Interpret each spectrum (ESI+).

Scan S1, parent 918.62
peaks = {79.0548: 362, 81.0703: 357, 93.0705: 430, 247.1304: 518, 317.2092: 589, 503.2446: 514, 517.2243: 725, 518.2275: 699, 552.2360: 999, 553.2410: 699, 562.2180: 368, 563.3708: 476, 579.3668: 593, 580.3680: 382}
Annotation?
By mass alone: 93.0705 C7H9+, 81.0703 C6H9+, 79.0548 C6H7+. No confident formula. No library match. Retention time: 11.0 min.

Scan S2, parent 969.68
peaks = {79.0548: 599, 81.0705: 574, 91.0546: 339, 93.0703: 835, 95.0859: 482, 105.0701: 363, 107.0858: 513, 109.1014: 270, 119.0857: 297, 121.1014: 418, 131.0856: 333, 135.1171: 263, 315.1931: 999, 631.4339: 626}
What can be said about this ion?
By mass alone: 131.0856 C10H11+, 119.0857 C9H11+, 109.1014 C8H13+, 107.0858 C8H11+, 105.0701 C8H9+, 95.0859 C7H11+, 93.0703 C7H9+, 91.0546 C7H7+, 81.0705 C6H9+, 79.0548 C6H7+. No confident formula. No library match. Retention time: 10.9 min.

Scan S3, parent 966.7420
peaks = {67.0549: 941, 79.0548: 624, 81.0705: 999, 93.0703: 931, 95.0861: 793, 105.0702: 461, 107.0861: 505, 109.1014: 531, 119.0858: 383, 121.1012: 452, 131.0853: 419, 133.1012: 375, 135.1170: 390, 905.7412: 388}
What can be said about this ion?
By mass alone: 131.0853 C10H11+, 119.0858 C9H11+, 109.1014 C8H13+, 107.0861 C8H11+, 105.0702 C8H9+, 95.0861 C7H11+, 93.0703 C7H9+, 81.0705 C6H9+, 79.0548 C6H7+, 67.0549 C5H7+. No confident formula. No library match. Retention time: 10.8 min.

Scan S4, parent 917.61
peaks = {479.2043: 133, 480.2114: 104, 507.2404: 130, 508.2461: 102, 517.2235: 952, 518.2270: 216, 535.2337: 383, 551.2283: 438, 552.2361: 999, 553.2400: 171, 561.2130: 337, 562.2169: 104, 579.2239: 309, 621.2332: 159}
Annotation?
No confident formula. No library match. Retention time: 10.9 min.

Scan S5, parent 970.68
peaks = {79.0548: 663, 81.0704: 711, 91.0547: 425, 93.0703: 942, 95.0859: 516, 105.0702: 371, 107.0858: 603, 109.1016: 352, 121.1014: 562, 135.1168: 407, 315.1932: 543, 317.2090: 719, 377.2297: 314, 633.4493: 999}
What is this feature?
By mass alone: 109.1016 C8H13+, 107.0858 C8H11+, 105.0702 C8H9+, 95.0859 C7H11+, 93.0703 C7H9+, 91.0547 C7H7+, 81.0704 C6H9+, 79.0548 C6H7+. No confident formula. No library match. Retention time: 11.0 min.

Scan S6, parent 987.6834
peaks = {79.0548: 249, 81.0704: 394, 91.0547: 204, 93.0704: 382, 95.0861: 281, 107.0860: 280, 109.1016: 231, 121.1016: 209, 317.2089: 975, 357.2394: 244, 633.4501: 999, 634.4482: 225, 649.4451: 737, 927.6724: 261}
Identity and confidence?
By mass alone: 109.1016 C8H13+, 107.0860 C8H11+, 95.0861 C7H11+, 93.0704 C7H9+, 91.0547 C7H7+, 81.0704 C6H9+, 79.0548 C6H7+. No confident formula. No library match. Retention time: 10.9 min.

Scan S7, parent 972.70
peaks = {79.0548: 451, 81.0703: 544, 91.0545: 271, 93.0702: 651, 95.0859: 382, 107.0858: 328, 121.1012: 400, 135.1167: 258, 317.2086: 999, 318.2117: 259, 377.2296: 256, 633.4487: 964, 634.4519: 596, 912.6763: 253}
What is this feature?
By mass alone: 107.0858 C8H11+, 95.0859 C7H11+, 93.0702 C7H9+, 91.0545 C7H7+, 81.0703 C6H9+, 79.0548 C6H7+. No confident formula. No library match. Retention time: 10.7 min.

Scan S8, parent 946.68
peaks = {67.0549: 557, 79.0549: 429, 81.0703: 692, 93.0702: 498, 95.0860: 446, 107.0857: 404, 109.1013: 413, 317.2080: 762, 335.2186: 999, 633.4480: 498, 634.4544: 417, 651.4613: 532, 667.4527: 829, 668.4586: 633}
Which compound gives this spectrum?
By mass alone: 109.1013 C8H13+, 107.0857 C8H11+, 95.0860 C7H11+, 93.0702 C7H9+, 81.0703 C6H9+, 79.0549 C6H7+, 67.0549 C5H7+. No confident formula. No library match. Retention time: 10.7 min.

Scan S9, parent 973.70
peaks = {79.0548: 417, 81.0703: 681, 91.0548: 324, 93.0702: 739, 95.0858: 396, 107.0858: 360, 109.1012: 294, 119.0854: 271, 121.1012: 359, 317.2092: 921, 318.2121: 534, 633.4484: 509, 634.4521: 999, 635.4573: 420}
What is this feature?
By mass alone: 119.0854 C9H11+, 109.1012 C8H13+, 107.0858 C8H11+, 95.0858 C7H11+, 93.0702 C7H9+, 91.0548 C7H7+, 81.0703 C6H9+, 79.0548 C6H7+. No confident formula. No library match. Retention time: 10.8 min.

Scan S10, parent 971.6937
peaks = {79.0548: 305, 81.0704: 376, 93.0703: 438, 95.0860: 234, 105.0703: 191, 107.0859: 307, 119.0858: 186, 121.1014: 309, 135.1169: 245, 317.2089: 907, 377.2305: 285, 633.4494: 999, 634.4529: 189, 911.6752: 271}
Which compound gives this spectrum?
By mass alone: 119.0858 C9H11+, 107.0859 C8H11+, 105.0703 C8H9+, 95.0860 C7H11+, 93.0703 C7H9+, 81.0704 C6H9+, 79.0548 C6H7+. No confident formula. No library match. Retention time: 10.7 min.

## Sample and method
Species: Euphorbiaceae
Mass spectrometer: Q-Exactive Plus
Preparation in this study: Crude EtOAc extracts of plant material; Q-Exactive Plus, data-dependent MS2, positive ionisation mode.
Method: Q-Exactive Plus, ddMS2, positive mode
Extract: ethyl acetate
Setting: New Caledonia
Material: plant crude extract
Title: New Caledonian Euphorbiaceae part1
Tags: euphorbiaceae, new-caledonia
Repository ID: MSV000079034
